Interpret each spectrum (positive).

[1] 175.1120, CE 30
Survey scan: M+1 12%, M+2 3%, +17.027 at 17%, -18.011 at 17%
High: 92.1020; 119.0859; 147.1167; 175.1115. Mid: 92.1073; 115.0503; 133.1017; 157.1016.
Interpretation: Composition C12H15O+; not identified further. A better scan would help confirm this. Confidence 0.97. Eluted at 259 s.
Annotated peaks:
- 119.0859 C9H11+ loss of C3H4O
- 133.1017 C10H13+ loss of C2H2O
- 147.1167 C11H15+ loss of CO
- 157.1016 C12H13+ loss of H2O
- 175.1115 precursor

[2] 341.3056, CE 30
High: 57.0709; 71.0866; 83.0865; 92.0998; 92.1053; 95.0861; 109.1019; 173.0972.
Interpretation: Tentative composition C21H41O3+. Class: Glycerolipids. Confidence 0.75. The spectrum may be mixed. Eluted at 257 s.
Annotated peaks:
- 57.0709 C4H9+
- 71.0866 C5H11+
- 83.0865 C6H11+
- 95.0861 C7H11+
- 109.1019 C8H13+

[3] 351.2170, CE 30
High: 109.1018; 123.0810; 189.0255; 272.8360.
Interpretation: Tentative composition C20H31O5+. Confidence 0.87. The spectrum may be mixed. Eluted at 256 s.
Annotated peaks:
- 109.1018 C8H13+
- 123.0810 C8H11O+

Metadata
Species: Homo sapiens
MS platform: Thermo Q Exactive Orbitrap
Material: melanoma cells
Extract: methanol
Strain: A375
Method: positive ion mode, C18 reversed phase
Sample: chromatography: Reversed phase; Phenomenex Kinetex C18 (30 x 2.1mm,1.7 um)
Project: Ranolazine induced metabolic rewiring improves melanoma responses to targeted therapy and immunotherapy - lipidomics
